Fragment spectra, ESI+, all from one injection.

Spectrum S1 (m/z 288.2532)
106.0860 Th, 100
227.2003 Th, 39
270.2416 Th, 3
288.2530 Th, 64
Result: Tentatively Lauryl diethanolamide, CCCCCCCCCCCC(=O)N(CCO)CCO or a related isomer (C16H33NO3, [M+H]+). Class: Fatty Acyls. Estimated probability 0.67. Retention time: 12.7 min.
Candidates for C16H33NO3 [M+H]+, with the chance of each: Lauryl diethanolamide, CCCCCCCCCCCC(=O)N(CCO)CCO (0.67); other (0.33)
Peak formulas, by exact mass: 106.0860: C4H12NO2+; 227.2003: C14H27O2+; 288.2530: precursor

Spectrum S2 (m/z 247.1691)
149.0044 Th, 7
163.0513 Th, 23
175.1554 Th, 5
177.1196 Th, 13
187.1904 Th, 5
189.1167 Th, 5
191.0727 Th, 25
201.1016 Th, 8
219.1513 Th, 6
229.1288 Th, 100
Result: Composition C16H23O2+; not identified further. A better scan would help confirm this. Some main peaks are unassigned, so the spectrum may be mixed. Retention time: 13.4 min.

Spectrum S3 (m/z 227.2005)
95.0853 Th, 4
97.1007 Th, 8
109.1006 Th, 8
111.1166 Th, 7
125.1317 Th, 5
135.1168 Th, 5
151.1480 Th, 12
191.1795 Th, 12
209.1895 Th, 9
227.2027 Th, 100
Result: Losses from the precursor: H2O to 209.1895, 2 H2O to 191.1795. Formula candidates: C14H27O2+ (score 0.96, explains 71%). If C14H27O2+: assigned ions: 209.1895 C14H25O+, 191.1795 C14H23+, 151.1480 C11H19+, 125.1317 C9H17+, 111.1166 C8H15+, 109.1006 C8H13+, 97.1007 C7H13+, 95.0853 C7H11+. Retention time: 13.4 min.

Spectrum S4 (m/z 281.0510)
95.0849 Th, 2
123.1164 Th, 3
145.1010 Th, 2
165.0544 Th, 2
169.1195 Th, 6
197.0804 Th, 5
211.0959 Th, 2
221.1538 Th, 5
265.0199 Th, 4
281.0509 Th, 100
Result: Not annotated. Retention time: 12.6 min.

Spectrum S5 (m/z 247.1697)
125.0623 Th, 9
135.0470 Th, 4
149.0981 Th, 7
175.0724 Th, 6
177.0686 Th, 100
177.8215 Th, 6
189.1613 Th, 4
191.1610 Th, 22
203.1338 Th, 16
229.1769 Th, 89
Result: Composition C16H23O2+; not identified further. A better scan would help confirm this. Some main peaks are unassigned, so the spectrum may be mixed. Retention time: 12.4 min.

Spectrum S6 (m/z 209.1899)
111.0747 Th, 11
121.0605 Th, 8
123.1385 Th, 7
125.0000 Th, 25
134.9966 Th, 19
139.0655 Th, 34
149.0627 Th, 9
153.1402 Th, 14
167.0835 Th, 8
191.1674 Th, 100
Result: Composition C14H25O+; not identified further. A better scan would help confirm this. Some main peaks are unassigned, so the spectrum may be mixed. Retention time: 13.8 min.

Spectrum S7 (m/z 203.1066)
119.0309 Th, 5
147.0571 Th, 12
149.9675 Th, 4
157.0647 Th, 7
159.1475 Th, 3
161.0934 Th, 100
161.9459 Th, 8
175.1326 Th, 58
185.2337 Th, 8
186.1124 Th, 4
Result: Tentative composition C13H15O2+. A better scan would help confirm this. Some main peaks are unassigned, so the spectrum may be mixed. Retention time: 12.2 min.

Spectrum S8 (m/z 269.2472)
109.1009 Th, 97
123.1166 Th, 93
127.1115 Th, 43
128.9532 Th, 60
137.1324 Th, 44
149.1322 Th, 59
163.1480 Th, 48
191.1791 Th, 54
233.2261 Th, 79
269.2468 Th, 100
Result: Ion C17H33O2+, likely [M+H]+ of C17H32O2; structure open. Estimated probability 0.81. Retention time: 14.3 min.
Peak formulas, by exact mass: 109.1009: C8H13+; 123.1166: C9H15+; 127.1115: C8H15O+; 137.1324: C10H17+; 191.1791: C14H23+; 233.2261: C17H29+; 269.2468: precursor

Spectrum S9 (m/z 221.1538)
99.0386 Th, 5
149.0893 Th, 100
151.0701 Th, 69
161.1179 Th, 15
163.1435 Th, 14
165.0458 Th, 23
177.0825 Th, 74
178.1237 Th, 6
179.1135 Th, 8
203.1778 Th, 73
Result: Composition C14H21O2+; not identified further. A better scan would help confirm this. Some main peaks are unassigned, so the spectrum may be mixed. Retention time: 13.0 min.

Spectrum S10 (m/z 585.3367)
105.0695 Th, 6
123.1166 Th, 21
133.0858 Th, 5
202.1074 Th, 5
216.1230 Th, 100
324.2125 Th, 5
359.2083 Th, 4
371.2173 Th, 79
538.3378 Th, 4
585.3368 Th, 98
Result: By mass alone: 123.1166 C9H15+, 105.0695 C8H9+. Retention time: 14.5 min.

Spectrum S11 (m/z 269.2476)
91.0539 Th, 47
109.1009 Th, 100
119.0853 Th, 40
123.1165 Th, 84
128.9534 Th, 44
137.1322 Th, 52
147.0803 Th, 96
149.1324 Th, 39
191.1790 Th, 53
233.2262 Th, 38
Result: Ion C17H33O2+, likely [M+H]+ of C17H32O2; structure open. Estimated probability 0.84. Retention time: 13.3 min.
Peak formulas, by exact mass: 91.0539: C7H7+; 109.1009: C8H13+; 119.0853: C9H11+; 123.1165: C9H15+; 137.1322: C10H17+; 191.1790: C14H23+; 233.2262: C17H29+

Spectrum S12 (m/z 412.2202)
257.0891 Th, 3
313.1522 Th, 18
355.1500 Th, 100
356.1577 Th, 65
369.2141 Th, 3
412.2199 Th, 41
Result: Losses from the precursor: C4H8 to 356.1577. Formula candidates: C22H39BrNO+ (score 0.09, explains 100%). Retention time: 14.3 min.

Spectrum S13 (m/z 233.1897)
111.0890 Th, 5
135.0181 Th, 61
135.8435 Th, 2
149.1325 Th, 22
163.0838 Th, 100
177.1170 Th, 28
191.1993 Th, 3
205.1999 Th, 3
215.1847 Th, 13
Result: Composition C16H25O+; not identified further. A better scan would help confirm this. Some main peaks are unassigned, so the spectrum may be mixed. Retention time: 14.8 min.

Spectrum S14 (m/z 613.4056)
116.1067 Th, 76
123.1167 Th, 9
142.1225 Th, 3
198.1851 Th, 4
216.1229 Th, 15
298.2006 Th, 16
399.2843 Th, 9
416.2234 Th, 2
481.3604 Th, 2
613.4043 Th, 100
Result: Ion C32H57N2O9+, likely [M+H]+ of C32H56N2O9; structure open. Estimated probability 0.75. Retention time: 14.7 min.
Peak formulas, by exact mass: 116.1067: C6H14NO+; 123.1167: C9H15+; 198.1851: C12H24NO+; 216.1229: C10H18NO4+; 298.2006: C16H28NO4+; 399.2843: C21H39N2O5+; 613.4043: precursor

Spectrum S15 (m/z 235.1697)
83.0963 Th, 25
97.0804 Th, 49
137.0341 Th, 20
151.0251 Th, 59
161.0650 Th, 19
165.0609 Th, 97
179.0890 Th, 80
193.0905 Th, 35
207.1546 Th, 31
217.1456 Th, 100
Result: Tentative composition C15H23O2+. A better scan would help confirm this. Some main peaks are unassigned, so the spectrum may be mixed. Retention time: 12.8 min.

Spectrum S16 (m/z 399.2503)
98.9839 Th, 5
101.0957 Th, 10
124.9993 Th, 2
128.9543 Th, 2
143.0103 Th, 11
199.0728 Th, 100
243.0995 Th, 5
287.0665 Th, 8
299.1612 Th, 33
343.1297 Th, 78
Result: [M+H]+ of C18H39O7P, probably Tri(butoxyethyl)phosphate, CCCCOCCOP(=O)(OCCOCCCC)OCCOCCCC. Estimated probability 0.87. Retention time: 12.0 min.
Candidates for C18H39O7P [M+H]+, with the chance of each: Tri(butoxyethyl)phosphate, CCCCOCCOP(=O)(OCCOCCCC)OCCOCCCC (0.87); other (0.13)
Peak formulas, by exact mass: 98.9839: H4O4P+; 101.0957: C6H13O+ from *CCOCCCC; 143.0103: C2H8O5P+; 199.0728: C6H16O5P+; 243.0995: C8H20O6P+; 299.1612: C12H28O6P+ from *OP(=O)(OCCOCCCC)OCCOCCCC

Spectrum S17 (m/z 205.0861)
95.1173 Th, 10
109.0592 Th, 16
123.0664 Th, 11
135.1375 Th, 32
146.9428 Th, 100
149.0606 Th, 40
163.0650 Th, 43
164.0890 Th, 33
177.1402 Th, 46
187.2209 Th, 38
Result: Tentative composition C12H13O3+. A better scan would help confirm this. Some main peaks are unassigned, so the spectrum may be mixed. Retention time: 13.3 min.

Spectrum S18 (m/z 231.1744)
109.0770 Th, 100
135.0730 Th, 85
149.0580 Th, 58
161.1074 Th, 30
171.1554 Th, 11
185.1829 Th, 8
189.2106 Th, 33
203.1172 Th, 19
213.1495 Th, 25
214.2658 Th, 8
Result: Composition C16H23O+; not identified further. A better scan would help confirm this. Some main peaks are unassigned, so the spectrum may be mixed. Retention time: 13.0 min.

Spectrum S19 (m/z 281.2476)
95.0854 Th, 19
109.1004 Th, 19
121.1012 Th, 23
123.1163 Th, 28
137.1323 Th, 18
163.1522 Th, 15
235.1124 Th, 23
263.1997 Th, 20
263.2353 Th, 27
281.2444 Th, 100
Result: Composition C18H33O2+; not identified further. Retention time: 13.8 min.

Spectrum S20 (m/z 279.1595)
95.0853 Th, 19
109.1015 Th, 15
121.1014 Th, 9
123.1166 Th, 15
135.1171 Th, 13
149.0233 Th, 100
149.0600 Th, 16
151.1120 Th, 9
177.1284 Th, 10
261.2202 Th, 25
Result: Ion C16H23O4+, likely [M+H]+ of C16H22O4; structure open. Class: Benzene and substituted derivatives. Estimated probability 0.86. Retention time: 12.8 min.
Candidates for C16H22O4 [M+H]+, with the chance of each: Dibutyl phthalate, CCCCOC(=O)c1ccccc1C(=O)OCCCC (0.13); other (0.87)
Peak formulas, by exact mass: 95.0853: C7H11+; 109.1015: C8H13+; 121.1014: C9H13+; 123.1166: C9H15+; 135.1171: C10H15+; 149.0233: C8H5O3+; 149.0600: C9H9O2+; 151.1120: C10H15O+

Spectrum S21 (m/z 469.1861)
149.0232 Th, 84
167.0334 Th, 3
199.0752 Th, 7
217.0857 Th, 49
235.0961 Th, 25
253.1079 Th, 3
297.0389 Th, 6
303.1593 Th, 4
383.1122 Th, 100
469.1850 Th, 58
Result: Tentative composition C26H29O8+. Estimated probability 0.66. Retention time: 12.4 min.
Peak formulas, by exact mass: 149.0232: C8H5O3+; 199.0752: C13H11O2+; 217.0857: C13H13O3+; 235.0961: C13H15O4+; 297.0389: C16H9O6+; 303.1593: C18H23O4+; 383.1122: C21H19O7+; 469.1850: precursor

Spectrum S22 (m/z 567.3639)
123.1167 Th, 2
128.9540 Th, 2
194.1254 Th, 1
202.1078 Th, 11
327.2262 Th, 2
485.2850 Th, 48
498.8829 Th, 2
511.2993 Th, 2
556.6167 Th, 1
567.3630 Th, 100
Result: Ion C30H51N2O8+, likely [M+H]+ of C30H50N2O8; structure open. Estimated probability 0.71. Retention time: 14.1 min.
Peak formulas, by exact mass: 123.1167: C9H15+; 202.1078: C9H16NO4+; 485.2850: C24H41N2O8+; 567.3630: precursor

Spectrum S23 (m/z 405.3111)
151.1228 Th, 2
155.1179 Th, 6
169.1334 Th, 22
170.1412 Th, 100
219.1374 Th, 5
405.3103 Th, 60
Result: Formula candidates: C24H41N2O3+ (score 0.82, explains 86%). The first would be C24H40N2O3 as [M+H]+. If C24H41N2O3+: assigned ions: 219.1374 C14H19O2+, 169.1334 C9H17N2O+, 155.1179 C8H15N2O+. Retention time: 13.6 min.

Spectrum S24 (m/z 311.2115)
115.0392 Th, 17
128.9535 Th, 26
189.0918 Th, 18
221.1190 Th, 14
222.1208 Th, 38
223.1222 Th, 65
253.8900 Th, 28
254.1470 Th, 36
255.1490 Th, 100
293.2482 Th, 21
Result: Tentative composition C20H27N2O+. Retention time: 12.0 min.

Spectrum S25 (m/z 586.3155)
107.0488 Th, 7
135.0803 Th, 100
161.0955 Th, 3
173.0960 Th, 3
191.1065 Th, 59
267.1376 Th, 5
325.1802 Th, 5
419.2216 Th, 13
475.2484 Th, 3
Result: Tentatively CC(C)(c1ccc(O)cc1)c1ccc(OCC(O)COc2ccc(C(C)(C)c3ccc(OCC4CO4)cc3)cc2)cc1 (C36H40O6, [M+NH4]+). Class: Benzene and substituted derivatives. Estimated probability 0.57. Retention time: 14.0 min.
Candidates for C36H40O6 [M+NH4]+, with the chance of each: CC(C)(c1ccc(O)cc1)c1ccc(OCC(O)COc2ccc(C(C)(C)c3ccc(OCC4CO4)cc3)cc2)cc1 (0.57); CC1(C)c2ccc(cc2)OCC(O)COc2ccc(cc2)C(C)(C)c2ccc(cc2)OCC(O)COc2ccc1cc2 (0.12); other (0.31)
Peak formulas, by exact mass: 107.0488: C7H7O+; 135.0803: C9H11O+; 191.1065: C12H15O2+; 267.1376: C18H19O2+; 325.1802: C21H25O3+; 419.2216: C27H31O4+

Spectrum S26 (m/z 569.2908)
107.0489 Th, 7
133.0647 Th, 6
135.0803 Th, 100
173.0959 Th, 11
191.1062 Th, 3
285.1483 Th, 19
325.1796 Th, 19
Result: Tentatively CC(C)(c1ccc(O)cc1)c1ccc(OCC(O)COc2ccc(C(C)(C)c3ccc(OCC4CO4)cc3)cc2)cc1 or a related isomer (C36H40O6, [M+H]+). Class: Benzene and substituted derivatives. Estimated probability 0.51. Retention time: 13.3 min.
Candidates for C36H40O6 [M+H]+, with the chance of each: CC1(C)c2ccc(cc2)OCC(O)COc2ccc(cc2)C(C)(C)c2ccc(cc2)OCC(O)COc2ccc1cc2 (0.30); CC(C)(c1ccc(O)cc1)c1ccc(OCC(O)COc2ccc(C(C)(C)c3ccc(OCC4CO4)cc3)cc2)cc1 (0.25); other (0.45)
Peak formulas, by exact mass: 107.0489: C7H7O+; 133.0647: C9H9O+; 135.0803: C9H11O+; 173.0959: C12H13O+; 285.1483: C18H21O3+; 325.1796: C21H25O3+

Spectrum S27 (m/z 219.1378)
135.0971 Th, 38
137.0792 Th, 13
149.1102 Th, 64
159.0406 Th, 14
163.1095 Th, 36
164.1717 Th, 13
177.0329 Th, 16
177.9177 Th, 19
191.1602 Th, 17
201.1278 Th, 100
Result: Ion C14H19O2+, likely [M+H]+ of C14H18O2; structure open. Some main peaks are unassigned, so the spectrum may be mixed. Retention time: 12.1 min.

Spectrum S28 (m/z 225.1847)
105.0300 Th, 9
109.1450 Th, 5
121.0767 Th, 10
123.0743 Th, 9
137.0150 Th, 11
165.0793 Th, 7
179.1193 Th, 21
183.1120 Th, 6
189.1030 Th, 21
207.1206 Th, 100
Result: Composition C14H25O2+; not identified further. A better scan would help confirm this. Some main peaks are unassigned, so the spectrum may be mixed. Retention time: 14.0 min.

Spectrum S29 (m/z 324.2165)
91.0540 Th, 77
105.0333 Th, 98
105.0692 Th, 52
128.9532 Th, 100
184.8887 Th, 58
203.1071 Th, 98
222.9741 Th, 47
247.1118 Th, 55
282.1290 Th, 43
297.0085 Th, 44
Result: Tentative composition C18H30NO4+. Retention time: 13.9 min.

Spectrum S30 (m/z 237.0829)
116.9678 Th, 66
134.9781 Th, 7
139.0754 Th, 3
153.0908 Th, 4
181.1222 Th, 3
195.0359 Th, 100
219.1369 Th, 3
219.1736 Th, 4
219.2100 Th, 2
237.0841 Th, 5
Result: Likely calcium adduct ion: CaC8H21O3S+. Estimated probability 0.93. Retention time: 13.6 min.

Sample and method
Species: Homo sapiens
Instrument: LTQ Orbitrap Velos
Study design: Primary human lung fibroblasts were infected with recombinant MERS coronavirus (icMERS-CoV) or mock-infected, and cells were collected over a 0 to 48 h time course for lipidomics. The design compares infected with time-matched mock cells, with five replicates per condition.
Sample metadata: method: lipidomics LC-MS/MS, positive mode, HSS T3, LTQ Orbitrap Velos; material: primary lung fibroblasts; time: 36 h; treatment: icMERS-CoV infection
Project: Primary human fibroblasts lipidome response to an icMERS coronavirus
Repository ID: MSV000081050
